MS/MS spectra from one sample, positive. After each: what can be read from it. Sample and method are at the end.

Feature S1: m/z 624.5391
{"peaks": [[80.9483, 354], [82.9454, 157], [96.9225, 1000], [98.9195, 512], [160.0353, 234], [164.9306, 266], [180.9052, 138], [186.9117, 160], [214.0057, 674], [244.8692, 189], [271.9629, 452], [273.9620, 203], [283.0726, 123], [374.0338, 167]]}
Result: Likely inorganic or metal-containing ion.

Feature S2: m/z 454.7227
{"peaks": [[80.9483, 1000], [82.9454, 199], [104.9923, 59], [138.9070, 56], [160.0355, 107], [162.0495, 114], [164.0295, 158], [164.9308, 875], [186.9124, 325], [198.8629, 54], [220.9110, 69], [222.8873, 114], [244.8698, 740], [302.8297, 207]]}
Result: Likely inorganic or metal-containing ion.

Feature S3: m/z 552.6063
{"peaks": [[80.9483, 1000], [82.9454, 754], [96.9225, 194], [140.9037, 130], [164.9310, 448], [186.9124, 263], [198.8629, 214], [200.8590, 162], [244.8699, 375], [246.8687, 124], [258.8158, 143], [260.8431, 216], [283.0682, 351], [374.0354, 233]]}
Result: Likely inorganic or metal-containing ion.

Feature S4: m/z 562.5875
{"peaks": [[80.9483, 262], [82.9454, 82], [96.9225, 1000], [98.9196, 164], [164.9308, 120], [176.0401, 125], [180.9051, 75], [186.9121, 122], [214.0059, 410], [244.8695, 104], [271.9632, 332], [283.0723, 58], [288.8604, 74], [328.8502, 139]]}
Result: Likely inorganic or metal-containing ion.

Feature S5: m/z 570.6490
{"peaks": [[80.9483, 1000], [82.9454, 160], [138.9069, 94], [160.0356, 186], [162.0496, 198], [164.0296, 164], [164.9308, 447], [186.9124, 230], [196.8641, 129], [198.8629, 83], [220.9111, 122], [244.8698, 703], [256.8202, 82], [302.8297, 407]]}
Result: Likely inorganic or metal-containing ion.

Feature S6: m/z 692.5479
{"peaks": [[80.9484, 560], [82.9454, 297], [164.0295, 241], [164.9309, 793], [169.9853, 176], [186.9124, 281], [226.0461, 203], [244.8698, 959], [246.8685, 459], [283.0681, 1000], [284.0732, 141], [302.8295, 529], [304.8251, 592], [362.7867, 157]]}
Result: Likely inorganic or metal-containing ion.

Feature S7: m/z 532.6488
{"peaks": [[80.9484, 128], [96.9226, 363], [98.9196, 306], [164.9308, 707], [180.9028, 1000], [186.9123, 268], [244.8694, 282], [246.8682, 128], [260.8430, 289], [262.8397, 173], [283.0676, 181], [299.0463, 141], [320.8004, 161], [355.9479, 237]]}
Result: Likely inorganic or metal-containing ion.

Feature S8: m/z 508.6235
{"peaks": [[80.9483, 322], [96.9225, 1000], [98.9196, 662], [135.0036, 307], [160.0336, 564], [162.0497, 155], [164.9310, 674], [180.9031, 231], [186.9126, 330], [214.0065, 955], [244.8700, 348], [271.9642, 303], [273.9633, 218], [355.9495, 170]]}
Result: Likely inorganic or metal-containing ion.

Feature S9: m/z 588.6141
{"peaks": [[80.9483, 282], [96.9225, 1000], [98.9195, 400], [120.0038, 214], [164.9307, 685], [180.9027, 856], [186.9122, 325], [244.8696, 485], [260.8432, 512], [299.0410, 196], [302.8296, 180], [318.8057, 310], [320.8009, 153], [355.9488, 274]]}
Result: Likely inorganic or metal-containing ion.

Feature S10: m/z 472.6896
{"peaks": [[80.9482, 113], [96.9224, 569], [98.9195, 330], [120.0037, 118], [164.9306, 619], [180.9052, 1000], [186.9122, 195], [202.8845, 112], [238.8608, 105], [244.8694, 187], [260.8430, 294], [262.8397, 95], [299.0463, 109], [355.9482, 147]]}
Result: Likely inorganic or metal-containing ion.

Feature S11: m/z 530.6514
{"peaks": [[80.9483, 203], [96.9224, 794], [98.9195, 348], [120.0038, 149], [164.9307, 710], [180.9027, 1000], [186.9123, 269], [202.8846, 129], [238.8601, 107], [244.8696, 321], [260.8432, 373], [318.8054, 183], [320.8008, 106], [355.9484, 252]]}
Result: Likely inorganic or metal-containing ion.

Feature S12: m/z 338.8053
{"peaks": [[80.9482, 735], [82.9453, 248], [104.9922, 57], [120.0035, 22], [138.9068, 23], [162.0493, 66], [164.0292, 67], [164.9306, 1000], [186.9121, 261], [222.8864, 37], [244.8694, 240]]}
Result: Likely inorganic or metal-containing ion.

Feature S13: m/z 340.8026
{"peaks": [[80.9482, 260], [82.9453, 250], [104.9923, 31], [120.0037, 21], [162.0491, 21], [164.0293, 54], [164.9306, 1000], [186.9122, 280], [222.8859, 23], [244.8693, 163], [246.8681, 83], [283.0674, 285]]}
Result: Likely inorganic or metal-containing ion.

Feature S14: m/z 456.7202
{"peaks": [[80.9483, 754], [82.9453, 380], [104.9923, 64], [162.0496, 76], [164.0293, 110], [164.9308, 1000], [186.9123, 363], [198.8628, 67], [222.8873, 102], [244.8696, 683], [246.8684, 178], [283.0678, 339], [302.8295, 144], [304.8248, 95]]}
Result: Likely inorganic or metal-containing ion.

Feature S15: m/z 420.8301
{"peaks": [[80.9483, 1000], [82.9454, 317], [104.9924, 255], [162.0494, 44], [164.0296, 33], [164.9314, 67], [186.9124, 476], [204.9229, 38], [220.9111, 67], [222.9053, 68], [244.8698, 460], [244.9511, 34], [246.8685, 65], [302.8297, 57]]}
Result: Likely inorganic or metal-containing ion.

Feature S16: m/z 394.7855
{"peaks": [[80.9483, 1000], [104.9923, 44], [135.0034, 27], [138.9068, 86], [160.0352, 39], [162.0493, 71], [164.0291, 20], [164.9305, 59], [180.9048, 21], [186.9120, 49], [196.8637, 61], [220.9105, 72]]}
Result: Likely inorganic or metal-containing ion.

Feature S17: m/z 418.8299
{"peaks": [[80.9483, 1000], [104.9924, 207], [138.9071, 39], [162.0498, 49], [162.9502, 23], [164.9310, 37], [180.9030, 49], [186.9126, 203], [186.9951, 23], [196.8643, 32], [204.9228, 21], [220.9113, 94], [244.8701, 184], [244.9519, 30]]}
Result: Likely inorganic or metal-containing ion.

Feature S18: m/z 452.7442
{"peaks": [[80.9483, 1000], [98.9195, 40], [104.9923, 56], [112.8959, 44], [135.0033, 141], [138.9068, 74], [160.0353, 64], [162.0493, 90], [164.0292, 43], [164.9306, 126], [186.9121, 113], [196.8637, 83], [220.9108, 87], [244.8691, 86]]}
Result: Likely inorganic or metal-containing ion.

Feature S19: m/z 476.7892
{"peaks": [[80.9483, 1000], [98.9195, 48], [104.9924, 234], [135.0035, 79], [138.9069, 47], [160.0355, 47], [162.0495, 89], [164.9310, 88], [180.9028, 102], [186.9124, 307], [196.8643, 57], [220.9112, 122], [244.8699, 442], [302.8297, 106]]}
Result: Likely inorganic or metal-containing ion.

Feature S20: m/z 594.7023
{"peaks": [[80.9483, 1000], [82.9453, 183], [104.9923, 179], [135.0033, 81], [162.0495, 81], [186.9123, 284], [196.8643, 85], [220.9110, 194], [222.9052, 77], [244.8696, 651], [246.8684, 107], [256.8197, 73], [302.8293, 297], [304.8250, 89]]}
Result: Likely inorganic or metal-containing ion.

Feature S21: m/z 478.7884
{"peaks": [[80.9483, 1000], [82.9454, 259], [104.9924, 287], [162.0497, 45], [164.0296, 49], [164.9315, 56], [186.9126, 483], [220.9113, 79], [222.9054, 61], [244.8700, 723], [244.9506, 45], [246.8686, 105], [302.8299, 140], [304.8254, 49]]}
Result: Likely inorganic or metal-containing ion.

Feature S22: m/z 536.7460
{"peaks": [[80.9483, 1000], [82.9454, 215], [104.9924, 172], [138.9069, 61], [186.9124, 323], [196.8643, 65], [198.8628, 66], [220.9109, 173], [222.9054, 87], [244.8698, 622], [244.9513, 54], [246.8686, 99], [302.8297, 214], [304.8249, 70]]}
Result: Likely inorganic or metal-containing ion.

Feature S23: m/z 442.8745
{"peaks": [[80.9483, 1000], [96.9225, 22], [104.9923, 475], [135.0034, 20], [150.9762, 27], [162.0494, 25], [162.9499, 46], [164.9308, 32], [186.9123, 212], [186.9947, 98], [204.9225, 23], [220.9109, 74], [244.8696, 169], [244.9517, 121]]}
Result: Likely inorganic or metal-containing ion.

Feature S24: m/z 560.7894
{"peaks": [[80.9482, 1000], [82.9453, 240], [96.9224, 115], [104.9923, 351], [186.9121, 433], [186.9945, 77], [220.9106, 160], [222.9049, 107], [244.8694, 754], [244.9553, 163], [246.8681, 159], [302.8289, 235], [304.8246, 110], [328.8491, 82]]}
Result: Likely inorganic or metal-containing ion.

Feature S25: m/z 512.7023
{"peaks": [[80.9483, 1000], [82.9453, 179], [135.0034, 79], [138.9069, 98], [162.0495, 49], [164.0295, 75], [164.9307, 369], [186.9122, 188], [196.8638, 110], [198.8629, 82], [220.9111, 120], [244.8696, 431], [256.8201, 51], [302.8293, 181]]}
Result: Likely inorganic or metal-containing ion.

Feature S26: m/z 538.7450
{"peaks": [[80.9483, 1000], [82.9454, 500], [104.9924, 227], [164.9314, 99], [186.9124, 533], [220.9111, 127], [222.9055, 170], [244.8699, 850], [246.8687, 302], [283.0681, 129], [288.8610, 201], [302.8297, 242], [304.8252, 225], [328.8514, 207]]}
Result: Likely inorganic or metal-containing ion.

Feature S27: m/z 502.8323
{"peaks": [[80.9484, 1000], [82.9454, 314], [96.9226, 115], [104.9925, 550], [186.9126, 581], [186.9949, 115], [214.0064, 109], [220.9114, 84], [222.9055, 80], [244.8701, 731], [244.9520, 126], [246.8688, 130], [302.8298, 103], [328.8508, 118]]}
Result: Likely inorganic or metal-containing ion.

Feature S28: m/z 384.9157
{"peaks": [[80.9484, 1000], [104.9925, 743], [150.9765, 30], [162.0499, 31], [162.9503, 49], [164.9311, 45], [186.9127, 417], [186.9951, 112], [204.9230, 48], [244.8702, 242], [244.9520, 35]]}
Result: Reads as salt cluster ion (C6H9O6Cl2Na6+).

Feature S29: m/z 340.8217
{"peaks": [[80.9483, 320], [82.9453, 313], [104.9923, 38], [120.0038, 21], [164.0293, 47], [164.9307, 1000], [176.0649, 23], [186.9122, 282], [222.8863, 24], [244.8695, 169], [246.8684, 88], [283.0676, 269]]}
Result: Likely inorganic or metal-containing ion.

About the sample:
Species named by the depositors: Rattus norvegicus
Mass spectrometer: Thermo Q Exactive HF-X Orbitrap
Sample: method: positive ion mode, reversed phase HSS T3; chromatography: Reversed phase; ACQUITY UPLC HSS T3 (100 x 2.1mm,1.8um); material: Rat H9C2 cell line
Project: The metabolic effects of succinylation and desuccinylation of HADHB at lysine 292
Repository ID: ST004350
